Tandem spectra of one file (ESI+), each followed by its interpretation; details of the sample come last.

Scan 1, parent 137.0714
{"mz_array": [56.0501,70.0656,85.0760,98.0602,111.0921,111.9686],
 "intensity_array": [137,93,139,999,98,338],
 "label": ["C3H6N+ (C4H3NO lost)","C4H8N+ (C3HNO lost)","","C5H8NO+ (C2HN lost)","",""]}
Result: Ion formula probably C7H9N2O+. Estimated probability 0.81. RT = 35 s

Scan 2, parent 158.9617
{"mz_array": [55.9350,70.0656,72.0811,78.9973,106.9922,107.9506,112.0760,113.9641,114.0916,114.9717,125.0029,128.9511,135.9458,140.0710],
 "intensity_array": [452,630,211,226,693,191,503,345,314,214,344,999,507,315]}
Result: Likely inorganic or metal-containing ion. Estimated probability 0.80. RT = 35 s

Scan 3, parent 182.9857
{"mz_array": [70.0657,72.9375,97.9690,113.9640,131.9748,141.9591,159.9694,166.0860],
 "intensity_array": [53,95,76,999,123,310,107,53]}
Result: Likely inorganic or metal-containing ion. Estimated probability 0.80. RT = 36 s

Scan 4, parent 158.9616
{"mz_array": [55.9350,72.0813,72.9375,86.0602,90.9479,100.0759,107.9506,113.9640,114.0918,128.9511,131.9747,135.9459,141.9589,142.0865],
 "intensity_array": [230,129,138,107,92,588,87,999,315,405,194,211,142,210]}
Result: Likely inorganic or metal-containing ion. Estimated probability 0.65. RT = 36 s

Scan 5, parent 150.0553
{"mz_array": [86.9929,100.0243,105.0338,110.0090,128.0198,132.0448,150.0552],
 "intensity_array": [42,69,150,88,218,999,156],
 "label": ["","","C7H5O+ (CH3NO lost)","","","C8H6NO+ (H2O lost)","precursor"]}
Result: Ion formula probably C8H8NO2+. This scan alone may not settle the call. Estimated probability 0.87. RT = 37 s

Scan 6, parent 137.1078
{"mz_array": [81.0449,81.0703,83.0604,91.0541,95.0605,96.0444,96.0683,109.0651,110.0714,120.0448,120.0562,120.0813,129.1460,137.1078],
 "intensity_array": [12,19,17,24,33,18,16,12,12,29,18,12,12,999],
 "label": ["C4H5N2+ (C4H8 lost)","C6H9+ (C2H4N2 lost)","C4H7N2+ (C4H6 lost)","C7H7+ (CH6N2 lost)","C5H7N2+ (C3H6 lost)","","","","","","","C8H10N+ (NH3 lost)","","precursor"]}
Result: Ion C8H13N2+, likely [M+H]+ of C8H12N2; structure open. Estimated probability 0.70. RT = 38 s

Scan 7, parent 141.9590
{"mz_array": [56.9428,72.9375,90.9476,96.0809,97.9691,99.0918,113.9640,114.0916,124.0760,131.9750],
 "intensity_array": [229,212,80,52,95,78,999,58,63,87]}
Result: Reads as iron adduct ion (FeC3H4NO2+). Estimated probability 0.97. RT = 39 s

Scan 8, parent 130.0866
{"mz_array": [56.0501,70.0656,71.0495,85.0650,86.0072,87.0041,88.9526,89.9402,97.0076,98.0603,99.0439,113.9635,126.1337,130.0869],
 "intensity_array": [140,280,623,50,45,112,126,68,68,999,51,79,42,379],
 "label": ["C3H6N+ (C3H6O2 lost)","C4H8N+ (C2H4O2 lost)","C4H7O+ (C2H5NO lost)","C5H9O+ (CH3NO lost)","","","","","","C5H8NO+ (CH4O lost)","C5H7O2+ (CH5N lost)","","","precursor"]}
Result: Ion C6H12NO2+, likely [M+H]+ of C6H11NO2; structure open. Estimated probability 0.76. RT = 41 s

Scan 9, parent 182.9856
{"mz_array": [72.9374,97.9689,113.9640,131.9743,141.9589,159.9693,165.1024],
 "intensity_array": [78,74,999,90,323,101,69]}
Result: Likely inorganic or metal-containing ion. Estimated probability 0.80. RT = 41 s

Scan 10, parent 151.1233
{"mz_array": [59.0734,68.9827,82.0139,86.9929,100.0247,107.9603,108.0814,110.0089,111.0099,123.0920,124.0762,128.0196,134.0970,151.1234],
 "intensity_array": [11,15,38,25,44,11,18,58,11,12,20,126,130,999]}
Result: Composition C9H15N2+; not identified further. This scan alone may not settle the call. RT = 45 s

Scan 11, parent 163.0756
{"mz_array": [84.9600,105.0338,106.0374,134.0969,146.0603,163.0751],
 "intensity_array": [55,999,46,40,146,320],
 "label": ["","C7H5O+ (C3H6O lost)","","","","precursor"]}
Result: Composition C10H11O2+; not identified further. This scan alone may not settle the call. Estimated probability 0.98. RT = 45 s.
Possible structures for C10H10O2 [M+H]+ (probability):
Benzoylacetone, CC(=O)CC(=O)c1ccccc1: 0.24
Allyl benzoate, C=CCOC(=O)c1ccccc1: 0.06
none of these: 0.70

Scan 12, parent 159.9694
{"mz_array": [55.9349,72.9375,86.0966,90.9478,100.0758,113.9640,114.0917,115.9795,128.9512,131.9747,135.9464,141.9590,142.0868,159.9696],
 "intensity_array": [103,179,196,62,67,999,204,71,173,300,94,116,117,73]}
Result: Likely inorganic or metal-containing ion. Estimated probability 0.80. RT = 45 s

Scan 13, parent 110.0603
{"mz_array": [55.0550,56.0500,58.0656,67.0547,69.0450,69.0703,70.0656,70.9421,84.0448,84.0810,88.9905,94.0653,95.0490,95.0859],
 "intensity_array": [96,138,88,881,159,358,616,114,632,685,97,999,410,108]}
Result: Composition C6H8NO+; not identified further. RT = 46 s

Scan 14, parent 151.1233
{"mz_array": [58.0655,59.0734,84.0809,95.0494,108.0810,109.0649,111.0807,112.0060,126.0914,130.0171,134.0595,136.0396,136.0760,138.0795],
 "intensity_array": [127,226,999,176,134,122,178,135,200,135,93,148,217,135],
 "label": ["C3H8N+ (C6H7N lost)","","C5H10N+ (C4H5N lost)","","C7H10N+ (C2H5N lost)","","","","","","","","",""]}
Result: Ion C9H15N2+, likely [M+H]+ of C9H14N2; structure open. This scan alone may not settle the call. Estimated probability 0.79. RT = 46 s.
Possible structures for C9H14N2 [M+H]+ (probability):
C=CCN(C)CC1(C#N)CC1: 0.12
3-methyl-N-pyrrol-1-ylbutan-2-imine, CC(=Nn1cccc1)C(C)C: 0.03
none of these: 0.85

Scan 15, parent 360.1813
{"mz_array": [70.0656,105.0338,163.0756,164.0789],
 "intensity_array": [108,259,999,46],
 "label": ["","C7H5O+","C10H11O2+",""]}
Result: Tentatively Di(propylene glycol) dibenzoate, CC(COCC(C)OC(=O)c1ccccc1)OC(=O)c1ccccc1 (C20H22O5, [M+NH4]+). Likely class: Benzene and substituted derivatives. Estimated probability 0.62. RT = 48 s.
Possible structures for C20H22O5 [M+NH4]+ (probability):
Di(propylene glycol) dibenzoate, CC(COCC(C)OC(=O)c1ccccc1)OC(=O)c1ccccc1: 0.62
2-(2-benzoyloxypropoxy)propyl benzoate, CC(COC(=O)c1ccccc1)OCC(C)OC(=O)c1ccccc1: 0.14
2-(1-benzoyloxypropan-2-yloxy)propyl benzoate, CC(COC(=O)c1ccccc1)OC(C)COC(=O)c1ccccc1: 0.06
3-(3-benzoyloxypropoxy)propyl benzoate, O=C(OCCCOCCCOC(=O)c1ccccc1)c1ccccc1: 0.04
none of these: 0.14

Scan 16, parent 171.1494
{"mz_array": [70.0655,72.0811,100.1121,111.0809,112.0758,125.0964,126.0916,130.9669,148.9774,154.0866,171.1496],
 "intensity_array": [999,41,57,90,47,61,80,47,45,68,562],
 "label": ["C4H8N+","C4H10N+ (C5H9NO lost)","C6H14N+ (C3H5NO lost)","C7H11O+ (C2H8N2 lost)","C6H10NO+ (C3H9N lost)","C8H13O+ (CH6N2 lost)","C7H12NO+ (C2H7N lost)","","","","precursor"]}
Result: Ion C9H19N2O+, likely [M+H]+ of C9H18N2O; structure open. Likely class: Carboxylic acids and derivatives. Estimated probability 0.80. RT = 49 s

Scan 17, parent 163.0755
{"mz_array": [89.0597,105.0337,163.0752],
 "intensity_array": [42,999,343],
 "label": ["","C7H5O+ (C3H6O lost)","precursor"]}
Result: Ion C10H11O2+, likely [M+H]+ of C10H10O2; structure open. This scan alone may not settle the call. Estimated probability 0.85. RT = 50 s.
Possible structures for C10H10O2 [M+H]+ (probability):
Allyl benzoate, C=CCOC(=O)c1ccccc1: 0.22
Benzoylacetone, CC(=O)CC(=O)c1ccccc1: 0.06
1-(7-methoxycyclohepta-1,3,4,6-tetraen-1-yl)ethanone, COC1=CC=C=CC=C1C(C)=O: 0.04
none of these: 0.68

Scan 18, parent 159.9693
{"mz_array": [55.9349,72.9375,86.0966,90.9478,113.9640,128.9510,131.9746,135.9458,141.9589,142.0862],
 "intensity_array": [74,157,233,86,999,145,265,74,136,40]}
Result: Likely inorganic or metal-containing ion. Estimated probability 0.80. RT = 50 s

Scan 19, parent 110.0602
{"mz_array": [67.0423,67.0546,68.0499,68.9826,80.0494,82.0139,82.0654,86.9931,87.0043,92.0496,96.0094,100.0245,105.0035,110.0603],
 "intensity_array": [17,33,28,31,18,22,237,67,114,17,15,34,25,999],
 "label": ["","C5H7+ (HNCO lost)","C4H6N+ (C2H2O lost)","","C5H6N+ (CH2O lost)","","C5H8N+ (CO lost)","","","C6H6N+ (H2O lost)","","","","precursor"]}
Result: Composition C6H8NO+; not identified further. This scan alone may not settle the call. Estimated probability 0.98. RT = 51 s

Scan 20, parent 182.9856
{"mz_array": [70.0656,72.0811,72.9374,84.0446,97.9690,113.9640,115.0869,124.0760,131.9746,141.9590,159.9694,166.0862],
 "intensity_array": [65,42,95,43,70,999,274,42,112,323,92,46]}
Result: Likely inorganic or metal-containing ion. Estimated probability 0.80. RT = 52 s

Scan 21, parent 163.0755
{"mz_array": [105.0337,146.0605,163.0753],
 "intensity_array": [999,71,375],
 "label": ["C7H5O+ (C3H6O lost)","","precursor"]}
Result: Ion C10H11O2+, likely [M+H]+ of C10H10O2; structure open. Estimated probability 0.85. RT = 55 s.
Possible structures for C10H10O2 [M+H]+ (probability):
Allyl benzoate, C=CCOC(=O)c1ccccc1: 0.35
3-methyl-2,4-benzodioxepine, CC1OC=c2ccccc2=CO1: 0.16
Benzoylacetone, CC(=O)CC(=O)c1ccccc1: 0.14
none of these: 0.35

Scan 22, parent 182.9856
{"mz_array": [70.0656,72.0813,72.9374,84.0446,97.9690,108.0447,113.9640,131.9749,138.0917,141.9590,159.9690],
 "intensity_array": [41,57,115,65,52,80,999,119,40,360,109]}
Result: Likely inorganic or metal-containing ion. Estimated probability 0.80. RT = 57 s

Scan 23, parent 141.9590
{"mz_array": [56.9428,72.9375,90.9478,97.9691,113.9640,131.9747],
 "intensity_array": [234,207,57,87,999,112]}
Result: Likely inorganic or metal-containing ion. Estimated probability 0.80. RT = 57 s

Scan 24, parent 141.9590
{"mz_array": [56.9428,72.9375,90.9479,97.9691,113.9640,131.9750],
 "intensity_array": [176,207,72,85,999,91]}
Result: Likely inorganic or metal-containing ion. Estimated probability 0.80. RT = 62 s

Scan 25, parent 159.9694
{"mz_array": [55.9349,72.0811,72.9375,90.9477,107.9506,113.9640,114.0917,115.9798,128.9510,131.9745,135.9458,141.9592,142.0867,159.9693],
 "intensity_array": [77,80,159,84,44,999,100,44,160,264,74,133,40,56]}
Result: Likely inorganic or metal-containing ion. Estimated probability 0.80. RT = 63 s

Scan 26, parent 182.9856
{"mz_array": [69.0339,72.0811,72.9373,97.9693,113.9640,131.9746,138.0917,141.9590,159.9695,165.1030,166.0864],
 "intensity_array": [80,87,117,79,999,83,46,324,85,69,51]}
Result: Likely inorganic or metal-containing ion. Estimated probability 0.80. RT = 66 s

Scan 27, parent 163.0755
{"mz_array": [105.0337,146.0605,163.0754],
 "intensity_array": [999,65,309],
 "label": ["C7H5O+ (C3H6O lost)","","precursor"]}
Result: Composition C10H11O2+; not identified further. This scan alone may not settle the call. Estimated probability 0.98. RT = 66 s.
Possible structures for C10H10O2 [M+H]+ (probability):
Benzoylacetone, CC(=O)CC(=O)c1ccccc1: 0.24
Allyl benzoate, C=CCOC(=O)c1ccccc1: 0.06
none of these: 0.70

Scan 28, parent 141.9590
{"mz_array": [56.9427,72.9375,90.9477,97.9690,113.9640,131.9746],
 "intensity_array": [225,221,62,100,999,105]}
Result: Likely inorganic or metal-containing ion. Estimated probability 0.80. RT = 68 s

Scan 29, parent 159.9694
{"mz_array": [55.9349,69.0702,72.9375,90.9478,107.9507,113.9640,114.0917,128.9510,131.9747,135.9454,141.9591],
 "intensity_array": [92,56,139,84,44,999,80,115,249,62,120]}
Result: Likely inorganic or metal-containing ion. Estimated probability 0.80. RT = 68 s

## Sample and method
Source: Homo sapiens
Mass spectrometer: Q Exactive
Method: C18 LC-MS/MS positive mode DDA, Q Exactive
Treatment: no bleaching (control)
Material: tooth crown (enamel and dentin)
Dataset: phase 3 300 human teeth samples
Repository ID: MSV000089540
